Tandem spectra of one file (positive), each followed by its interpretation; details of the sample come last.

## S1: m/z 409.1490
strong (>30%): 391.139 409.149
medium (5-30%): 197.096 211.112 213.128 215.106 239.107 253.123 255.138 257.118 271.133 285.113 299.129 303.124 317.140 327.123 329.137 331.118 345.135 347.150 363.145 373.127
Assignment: Tentatively Eurycomanone, C=C1C(O)C2(O)OCC34C(CC5C(C)=CC(=O)C(O)C5(C)C23)OC(=O)C(O)C14O or a related isomer (C20H24O9, [M+H]+). Estimated probability 0.57. RT = 4.4 min.
Candidates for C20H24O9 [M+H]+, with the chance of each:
  0.19 Eurycomanone, C=C1C(O)C2(O)OCC34C(CC5C(C)=CC(=O)C(O)C5(C)C23)OC(=O)C(O)C14O
  0.09 CC1C(=O)OC2C(O)C34C5CC(C(C)(C)C)C36CC(=O)OC6OC4(C(=O)O5)C12O
  0.07 CC1=CC(=O)C(O)C2(C)C1CC1OC(=O)C(O)C3(O)C(C)C4(O)C(=O)OCC13C42
  0.65 other
Fragment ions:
  197.096 C14H13O+
  211.112 C15H15O+
  213.128 C15H17O+
  215.106 C14H15O2+
  239.107 C16H15O2+
  253.123 C17H17O2+
  255.138 C17H19O2+
  257.118 C16H17O3+
  271.133 C17H19O3+
  285.113 C17H17O4+
  299.129 C18H19O4+
  303.124 C17H19O5+
  327.123 C19H19O5+ (CH6O4 lost)
  331.118 C18H19O6+ (C2H6O3 lost)
  345.135 C19H21O6+ (CH2O2 + H2O lost)
  347.150 C19H23O6+ (CH2O3 lost)
  363.145 C19H23O7+ (CH2O2 lost)
  391.139 C20H23O8+ (H2O lost)
  409.149 precursor

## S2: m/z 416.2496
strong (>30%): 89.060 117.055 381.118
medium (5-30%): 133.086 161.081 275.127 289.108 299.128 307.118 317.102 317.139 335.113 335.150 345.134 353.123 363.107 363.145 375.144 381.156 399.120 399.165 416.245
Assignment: Ion formula C17H38NO10+; adduct and structure open. This scan alone may not settle the call. Some main peaks are unassigned, so the spectrum may be mixed. RT = 4.4 min

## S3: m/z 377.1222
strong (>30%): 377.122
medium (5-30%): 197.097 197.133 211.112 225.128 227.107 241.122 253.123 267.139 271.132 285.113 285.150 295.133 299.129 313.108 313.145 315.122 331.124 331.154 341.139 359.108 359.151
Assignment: Ion formula C19H21O8+; adduct and structure open. May be an in-source fragment. RT = 4.4 min

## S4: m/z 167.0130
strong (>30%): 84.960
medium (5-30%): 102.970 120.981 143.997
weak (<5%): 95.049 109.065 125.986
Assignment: Likely inorganic or metal-containing ion. Estimated probability 0.80. RT = 4.5 min

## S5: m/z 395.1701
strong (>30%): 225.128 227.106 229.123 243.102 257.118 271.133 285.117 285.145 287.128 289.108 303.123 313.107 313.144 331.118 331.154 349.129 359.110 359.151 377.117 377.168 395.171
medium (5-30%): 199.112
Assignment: C20H27O8+; most likely C20H26O8 as [M+H]+. No structure assigned. Estimated probability 0.95. RT = 4.6 min.
Fragment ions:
  199.112 C14H15O+
  225.128 C16H17O+
  227.106 C15H15O2+
  229.123 C15H17O2+
  243.102 C15H15O3+
  257.118 C16H17O3+
  271.133 C17H19O3+
  287.128 C17H19O4+
  289.108 C16H17O5+
  303.123 C17H19O5+ (C3H8O3 lost)
  313.107 C18H17O5+ (C2H10O3 lost)
  313.144 C19H21O4+ (CH6O4 lost)
  331.118 C18H19O6+ (C2H8O2 lost)
  331.154 C19H23O5+ (CH2O2 + H2O lost)
  349.129 C18H21O7+ (C2H6O lost)
  395.171 precursor

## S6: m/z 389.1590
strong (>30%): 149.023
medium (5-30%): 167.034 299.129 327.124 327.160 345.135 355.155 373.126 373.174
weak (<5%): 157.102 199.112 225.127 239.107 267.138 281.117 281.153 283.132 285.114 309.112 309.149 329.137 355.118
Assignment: Tentative composition C21H25O7+. Another ion of the same compound would help confirm this. Estimated probability 0.60. RT = 4.6 min.
Fragment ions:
  149.023 C8H5O3+
  167.034 C8H7O4+
  239.107 C16H15O2+
  281.117 C18H17O3+
  299.129 C18H19O4+ (C3H6O3 lost)
  309.149 C20H21O3+ (CH4O4 lost)
  327.124 C19H19O5+ (C2H6O2 lost)
  327.160 C20H23O4+ (CH2O3 lost)
  355.118 C20H19O6+ (CH6O lost)

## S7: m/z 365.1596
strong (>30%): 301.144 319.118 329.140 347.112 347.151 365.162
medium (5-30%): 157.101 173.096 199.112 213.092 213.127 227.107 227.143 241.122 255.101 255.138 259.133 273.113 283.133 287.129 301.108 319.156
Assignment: C19H25O7+; most likely C19H24O7 as [M+H]+. No structure assigned. Estimated probability 0.89. RT = 4.6 min.
Fragment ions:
  157.101 C12H13+
  173.096 C12H13O+
  199.112 C14H15O+
  213.092 C14H13O2+
  213.127 C15H17O+
  227.107 C15H15O2+
  227.143 C16H19O+
  241.122 C16H17O2+
  255.101 C16H15O3+
  255.138 C17H19O2+
  259.133 C16H19O3+
  273.113 C16H17O4+ (C3H8O3 lost)
  283.133 C18H19O3+ (CH6O4 lost)
  287.129 C17H19O4+ (C2H6O3 lost)
  301.108 C17H17O5+ (C2H8O2 lost)
  301.144 C18H21O4+ (CH2O2 + H2O lost)
  319.118 C17H19O6+ (C2H6O lost)
  329.140 C19H21O5+ (2 H2O lost)
  365.162 precursor

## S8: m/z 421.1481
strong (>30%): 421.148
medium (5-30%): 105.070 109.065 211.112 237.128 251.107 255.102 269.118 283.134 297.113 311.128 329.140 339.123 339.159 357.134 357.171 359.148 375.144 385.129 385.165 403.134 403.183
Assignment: Ion formula C21H25O9+; adduct and structure open. Estimated probability 0.92. RT = 4.7 min.
Fragment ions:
  105.070 C8H9+
  109.065 C7H9O+
  211.112 C15H15O+
  237.128 C17H17O+
  251.107 C17H15O2+
  255.102 C16H15O3+
  269.118 C17H17O3+
  297.113 C18H17O4+
  311.128 C19H19O4+
  339.123 C20H19O5+ (CH6O4 lost)
  357.134 C20H21O6+ (CH2O2 + H2O lost)
  375.144 C20H23O7+ (CH2O2 lost)
  385.129 C21H21O7+ (2 H2O lost)
  421.148 precursor

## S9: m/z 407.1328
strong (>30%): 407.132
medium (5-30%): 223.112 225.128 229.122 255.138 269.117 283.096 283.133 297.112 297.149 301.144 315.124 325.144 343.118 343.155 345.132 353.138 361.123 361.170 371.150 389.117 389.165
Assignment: Neutral losses: CH2O2 + H2O to 343.118. Formula: undetermined. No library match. RT = 4.7 min

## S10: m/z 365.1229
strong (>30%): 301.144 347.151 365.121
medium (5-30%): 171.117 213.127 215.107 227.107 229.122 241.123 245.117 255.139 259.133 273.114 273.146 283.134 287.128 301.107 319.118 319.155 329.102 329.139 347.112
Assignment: Neutral losses: H2O to 347.112, 2 H2O to 329.102, CH2O2 to 319.118, CH2O2 + H2O to 301.107. Low-mass fragments fit 171.117 C13H15+. Formula: undetermined. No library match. RT = 4.7 min

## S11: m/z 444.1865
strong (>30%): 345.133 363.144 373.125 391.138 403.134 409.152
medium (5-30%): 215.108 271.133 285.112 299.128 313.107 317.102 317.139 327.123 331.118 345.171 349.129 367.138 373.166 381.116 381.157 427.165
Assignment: C20H30NO10+; most likely C20H26O10 as [M+NH4]+. No structure assigned. Estimated probability 0.95. RT = 4.7 min.
Fragment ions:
  215.108 C14H15O2+
  271.133 C17H19O3+
  285.112 C17H17O4+
  299.128 C18H19O4+
  313.107 C18H17O5+
  317.102 C17H17O6+
  317.139 C18H21O5+
  327.123 C19H19O5+
  331.118 C18H19O6+
  345.133 C19H21O6+ (CH9NO4 lost)
  349.129 C18H21O7+ (C2H9NO3 lost)
  363.144 C19H23O7+ (CH7NO3 lost)

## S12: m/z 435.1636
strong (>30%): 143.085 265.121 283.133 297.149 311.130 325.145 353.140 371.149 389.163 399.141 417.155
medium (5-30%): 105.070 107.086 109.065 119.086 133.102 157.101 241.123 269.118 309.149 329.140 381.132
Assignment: Neutral losses: 3 H2O to 381.132. Low-mass fragments fit 157.101 C12H13+, 143.085 C11H11+, 133.102 C10H13+, 119.086 C9H11+, 109.065 C7H9O+, 107.086 C8H11+, 105.070 C8H9+. Formula: undetermined. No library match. RT = 4.7 min

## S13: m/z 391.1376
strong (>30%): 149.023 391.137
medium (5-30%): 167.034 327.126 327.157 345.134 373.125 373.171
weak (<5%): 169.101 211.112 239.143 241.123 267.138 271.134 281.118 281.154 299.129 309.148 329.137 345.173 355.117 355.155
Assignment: Candidate ion formulas, none certain: C20H23O8+ 0.67. The first would be C20H22O8 as [M+H]+. If C20H23O8+: assigned ions: 345.134 C19H21O6+, 167.034 C8H7O4+, 149.023 C8H5O3+. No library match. RT = 4.8 min

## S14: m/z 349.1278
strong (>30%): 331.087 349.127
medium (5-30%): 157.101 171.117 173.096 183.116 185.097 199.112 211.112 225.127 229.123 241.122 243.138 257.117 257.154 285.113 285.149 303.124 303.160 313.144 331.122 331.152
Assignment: Tentative composition C18H21O7+. Estimated probability 0.79. RT = 4.8 min.
Fragment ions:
  157.101 C12H13+
  171.117 C13H15+
  173.096 C12H13O+
  183.116 C14H15+
  185.097 C13H13O+
  199.112 C14H15O+
  211.112 C15H15O+
  225.127 C16H17O+
  229.123 C15H17O2+
  241.122 C16H17O2+
  243.138 C16H19O2+
  257.117 C16H17O3+ (C2H4O4 lost)
  285.113 C17H17O4+ (CH2O2 + H2O lost)
  303.124 C17H19O5+ (CH2O2 lost)
  349.127 precursor

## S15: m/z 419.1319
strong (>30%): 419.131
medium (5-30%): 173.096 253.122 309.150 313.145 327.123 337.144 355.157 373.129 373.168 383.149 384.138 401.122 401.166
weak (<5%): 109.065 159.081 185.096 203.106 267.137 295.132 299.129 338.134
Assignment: Tentative composition C19H24NaO9+. Another ion of the same compound would help confirm this. Estimated probability 0.84. RT = 4.8 min.
Fragment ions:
  109.065 C7H9O+
  159.081 C11H11O+
  173.096 C12H13O+
  185.096 C13H13O+
  203.106 C13H15O2+
  253.122 C17H17O2+
  299.129 C18H19O4+
  327.123 C19H19O5+ (H5NaO4 lost)
  419.131 precursor

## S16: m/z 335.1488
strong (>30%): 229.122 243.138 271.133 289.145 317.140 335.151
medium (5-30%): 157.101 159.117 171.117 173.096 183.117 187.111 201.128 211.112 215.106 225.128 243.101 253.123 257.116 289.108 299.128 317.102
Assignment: C18H23O6+; most likely C18H22O6 as [M+H]+. No structure assigned. Estimated probability 0.88. RT = 4.9 min.
Fragment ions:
  157.101 C12H13+
  159.117 C12H15+
  171.117 C13H15+
  173.096 C12H13O+
  183.117 C14H15+
  187.111 C13H15O+
  201.128 C14H17O+
  211.112 C15H15O+
  215.106 C14H15O2+
  225.128 C16H17O+
  229.122 C15H17O2+
  243.101 C15H15O3+ (C3H8O3 lost)
  243.138 C16H19O2+ (C2H4O4 lost)
  253.123 C17H17O2+ (CH6O4 lost)
  271.133 C17H19O3+ (CH2O2 + H2O lost)
  289.108 C16H17O5+ (C2H6O lost)
  289.145 C17H21O4+ (CH2O2 lost)
  299.128 C18H19O4+ (2 H2O lost)
  335.151 precursor

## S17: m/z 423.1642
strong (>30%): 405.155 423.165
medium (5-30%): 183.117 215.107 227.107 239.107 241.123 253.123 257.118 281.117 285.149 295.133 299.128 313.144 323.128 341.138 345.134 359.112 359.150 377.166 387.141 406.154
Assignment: C21H27O9+; most likely C21H26O9 as [M+H]+. No structure assigned. Class: Prenol lipids. Estimated probability 0.89. RT = 4.9 min.
Fragment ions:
  183.117 C14H15+
  215.107 C14H15O2+
  227.107 C15H15O2+
  239.107 C16H15O2+
  241.123 C16H17O2+
  253.123 C17H17O2+
  257.118 C16H17O3+
  281.117 C18H17O3+
  285.149 C18H21O3+
  295.133 C19H19O3+
  299.128 C18H19O4+
  313.144 C19H21O4+
  323.128 C20H19O4+
  341.138 C20H21O5+ (CH6O4 lost)
  345.134 C19H21O6+ (C2H6O3 lost)
  359.112 C19H19O7+ (C2H8O2 lost)
  359.150 C20H23O6+ (CH2O2 + H2O lost)
  405.155 C21H25O8+ (H2O lost)
  423.165 precursor

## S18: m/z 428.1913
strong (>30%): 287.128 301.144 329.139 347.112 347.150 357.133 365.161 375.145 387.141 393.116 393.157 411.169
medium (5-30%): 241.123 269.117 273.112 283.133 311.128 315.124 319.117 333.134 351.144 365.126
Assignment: C20H30NO9+; most likely C20H26O9 as [M+NH4]+. No structure assigned. Estimated probability 0.97. RT = 4.9 min.
Fragment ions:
  269.117 C17H17O3+
  283.133 C18H19O3+
  287.128 C17H19O4+
  301.144 C18H21O4+
  311.128 C19H19O4+
  315.124 C18H19O5+
  319.117 C17H19O6+
  329.139 C19H21O5+ (CH9NO4 lost)
  333.134 C18H21O6+ (C2H9NO3 lost)
  347.150 C19H23O6+ (CH7NO3 lost)
  351.144 C18H23O7+ (C2H7NO2 lost)
  357.133 C20H21O6+ (H9NO3 lost)
  375.145 C20H23O7+ (2 H2O + NH3 lost)

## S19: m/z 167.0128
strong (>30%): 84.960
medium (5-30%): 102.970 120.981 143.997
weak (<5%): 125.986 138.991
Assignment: Likely inorganic or metal-containing ion. Estimated probability 0.80. RT = 4.9 min

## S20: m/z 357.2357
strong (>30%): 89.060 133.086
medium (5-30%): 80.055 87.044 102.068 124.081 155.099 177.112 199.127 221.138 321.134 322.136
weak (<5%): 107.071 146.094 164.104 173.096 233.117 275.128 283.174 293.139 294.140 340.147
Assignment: Low-mass fragments fit 133.086 C6H13O3+, 89.060 C4H9O2+, 87.044 C4H7O2+. Often a marker: 133.086 (polyethylene glycol unit), 89.060 (polyethylene glycol unit); isomers are possible. Formula: undetermined. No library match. RT = 4.9 min

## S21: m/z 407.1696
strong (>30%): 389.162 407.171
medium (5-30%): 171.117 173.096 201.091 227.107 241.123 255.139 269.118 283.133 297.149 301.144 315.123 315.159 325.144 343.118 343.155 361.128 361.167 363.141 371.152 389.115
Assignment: C21H27O8+; most likely C21H26O8 as [M+H]+. No structure assigned. Estimated probability 0.74. RT = 4.9 min.
Fragment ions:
  171.117 C13H15+
  173.096 C12H13O+
  201.091 C13H13O2+
  227.107 C15H15O2+
  241.123 C16H17O2+
  255.139 C17H19O2+
  269.118 C17H17O3+
  283.133 C18H19O3+
  297.149 C19H21O3+
  301.144 C18H21O4+
  315.123 C18H19O5+ (C3H8O3 lost)
  315.159 C19H23O4+ (C2H4O4 lost)
  325.144 C20H21O4+ (CH6O4 lost)
  343.118 C19H19O6+ (C2H8O2 lost)
  343.155 C20H23O5+ (CH2O2 + H2O lost)
  361.128 C19H21O7+ (C2H6O lost)
  407.171 precursor

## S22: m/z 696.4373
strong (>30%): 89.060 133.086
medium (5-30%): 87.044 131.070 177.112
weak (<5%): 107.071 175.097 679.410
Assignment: Likely HO-PEG15-OH, OCCOCCOCCOCCOCCOCCOCCOCCOCCOCCOCCOCCOCCOCCOCCO (C30H62O16, [M+NH4]+). Class: Organooxygen compounds. Estimated probability 0.89. RT = 4.9 min.
Candidates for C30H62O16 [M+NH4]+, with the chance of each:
  0.89 HO-PEG15-OH, OCCOCCOCCOCCOCCOCCOCCOCCOCCOCCOCCOCCOCCOCCOCCO
  0.11 other
Fragment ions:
  87.044 C4H7O2+
  89.060 C4H9O2+ from *CCOCCO
  131.070 C6H11O3+
  133.086 C6H13O3+ from *CCOCCOCCO
  177.112 C8H17O4+ from *CCOCCOCCOCCO

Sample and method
Source given for the study: environmental samples
Instrument: Q Exactive
Preparation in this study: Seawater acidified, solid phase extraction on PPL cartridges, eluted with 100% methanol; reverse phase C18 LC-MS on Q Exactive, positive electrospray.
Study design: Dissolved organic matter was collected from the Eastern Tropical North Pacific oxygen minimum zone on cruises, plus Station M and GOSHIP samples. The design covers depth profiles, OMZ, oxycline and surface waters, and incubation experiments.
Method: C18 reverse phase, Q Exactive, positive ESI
Extract: solid phase extraction (PPL), methanol
Material: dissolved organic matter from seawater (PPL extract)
Study: Lab ETNP 2017 and 2018
Tags: DOM, marine metabolomes
